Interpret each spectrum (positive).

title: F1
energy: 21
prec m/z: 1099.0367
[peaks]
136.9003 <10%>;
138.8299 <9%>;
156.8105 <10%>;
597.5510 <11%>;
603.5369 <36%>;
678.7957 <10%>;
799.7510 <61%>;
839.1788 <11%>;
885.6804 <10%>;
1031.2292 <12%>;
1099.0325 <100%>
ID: Ion formula probably C71H136NO6+. tR 15.0 min.

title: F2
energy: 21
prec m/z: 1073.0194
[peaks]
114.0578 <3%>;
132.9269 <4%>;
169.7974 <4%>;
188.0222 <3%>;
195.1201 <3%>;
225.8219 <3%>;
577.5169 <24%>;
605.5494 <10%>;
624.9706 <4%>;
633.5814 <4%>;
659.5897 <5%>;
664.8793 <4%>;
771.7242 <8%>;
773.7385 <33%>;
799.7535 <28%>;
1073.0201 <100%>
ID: Ion formula probably C69H134NO6+. tR 14.9 min.
Peak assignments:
- 1073.0201: C69H134NO6+ (precursor)
- 799.7535: C53H99O4+
- 773.7385: C51H97O4+
- 771.7242: C51H95O4+
- 633.5814: C41H77O4+
- 605.5494: C39H73O4+

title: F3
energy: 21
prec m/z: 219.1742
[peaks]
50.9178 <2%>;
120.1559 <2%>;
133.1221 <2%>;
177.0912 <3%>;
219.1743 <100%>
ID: Ion formula probably C15H23O+. A better scan would help confirm this. tR 14.9 min.

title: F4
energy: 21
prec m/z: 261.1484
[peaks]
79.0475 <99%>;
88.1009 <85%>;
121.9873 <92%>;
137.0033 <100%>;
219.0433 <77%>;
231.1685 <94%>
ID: Ion formula probably C16H21O3+. A better scan would help confirm this. tR 15.2 min.

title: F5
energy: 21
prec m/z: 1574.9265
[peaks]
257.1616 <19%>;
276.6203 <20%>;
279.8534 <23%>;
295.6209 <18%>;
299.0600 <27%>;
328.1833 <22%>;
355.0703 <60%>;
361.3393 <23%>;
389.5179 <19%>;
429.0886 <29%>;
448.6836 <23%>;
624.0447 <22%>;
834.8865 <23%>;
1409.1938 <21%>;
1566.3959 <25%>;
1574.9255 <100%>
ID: Reads as siloxane background ion. A better scan would help confirm this. Estimated probability 0.93. The spectrum may be mixed. tR 15.0 min.

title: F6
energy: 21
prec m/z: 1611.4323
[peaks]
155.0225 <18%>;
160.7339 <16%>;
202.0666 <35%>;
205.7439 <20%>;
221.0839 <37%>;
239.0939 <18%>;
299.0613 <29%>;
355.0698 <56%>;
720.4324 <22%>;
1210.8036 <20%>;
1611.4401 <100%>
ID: Reads as siloxane background ion. A better scan would help confirm this. Estimated probability 0.93. The spectrum may be mixed. tR 15.1 min.

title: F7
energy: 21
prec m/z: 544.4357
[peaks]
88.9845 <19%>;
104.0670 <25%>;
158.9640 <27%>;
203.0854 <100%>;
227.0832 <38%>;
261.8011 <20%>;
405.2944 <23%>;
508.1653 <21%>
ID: Ion formula probably C34H58NO4+. tR 15.2 min.

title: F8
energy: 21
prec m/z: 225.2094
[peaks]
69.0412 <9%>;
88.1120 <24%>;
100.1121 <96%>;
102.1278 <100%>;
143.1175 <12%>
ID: Formula: undetermined. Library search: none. The spectrum may be mixed. tR 15.1 min.

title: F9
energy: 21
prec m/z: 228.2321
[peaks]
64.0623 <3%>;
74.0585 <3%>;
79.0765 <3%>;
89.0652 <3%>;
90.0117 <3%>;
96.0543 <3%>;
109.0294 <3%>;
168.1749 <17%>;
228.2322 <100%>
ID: Formula: undetermined. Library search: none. tR 15.0 min.

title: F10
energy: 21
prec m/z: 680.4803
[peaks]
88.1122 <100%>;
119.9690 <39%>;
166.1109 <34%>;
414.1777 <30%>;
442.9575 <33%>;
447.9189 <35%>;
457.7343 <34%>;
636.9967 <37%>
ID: The ion is C42H67NO4P+. This ion alone may not settle the call. Some main peaks are unassigned, so the spectrum may be mixed. tR 14.8 min.

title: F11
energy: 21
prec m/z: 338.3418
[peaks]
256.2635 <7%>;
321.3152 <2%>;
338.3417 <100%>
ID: C22H44NO+; most likely C22H43NO as [M+H]+. No structure assigned. Estimated probability 0.89. tR 15.0 min.
Peak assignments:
- 338.3417: C22H44NO+ (precursor)
- 321.3152: C22H41O+ (loss of NH3)
- 256.2635: C16H34NO+ (loss of C6H10)

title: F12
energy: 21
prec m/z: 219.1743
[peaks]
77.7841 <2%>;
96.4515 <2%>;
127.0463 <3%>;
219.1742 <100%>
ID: Ion formula probably C15H23O+. A better scan would help confirm this. tR 15.2 min.

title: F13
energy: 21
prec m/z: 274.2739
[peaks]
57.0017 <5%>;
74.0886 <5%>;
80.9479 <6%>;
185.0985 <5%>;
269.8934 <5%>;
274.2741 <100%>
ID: Ion formula probably C16H36NO2+. tR 15.0 min.

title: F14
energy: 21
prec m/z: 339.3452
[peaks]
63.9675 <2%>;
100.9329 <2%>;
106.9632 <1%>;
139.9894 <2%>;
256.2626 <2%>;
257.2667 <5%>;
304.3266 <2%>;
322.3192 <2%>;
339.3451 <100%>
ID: The ion is C22H44NO+. What was isolated is the M+1 isotope of that ion. tR 15.0 min.

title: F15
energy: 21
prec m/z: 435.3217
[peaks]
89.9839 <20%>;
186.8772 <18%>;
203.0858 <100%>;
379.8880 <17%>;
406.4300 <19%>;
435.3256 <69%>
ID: Candidate ion formulas, none certain: C25H43N2O4+, score 0.38. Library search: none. tR 14.9 min.

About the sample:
Species: Homo sapiens; human cytomegalovirus
Instrument: Thermo Orbitrap Exploris 240
Treatment: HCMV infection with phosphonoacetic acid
Dose: 100 ug/mL
Strain: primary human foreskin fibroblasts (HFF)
Time: 72 hours post infection
Method: positive mode, reversed phase C18
Material: cultured primary fibroblast cells
Project: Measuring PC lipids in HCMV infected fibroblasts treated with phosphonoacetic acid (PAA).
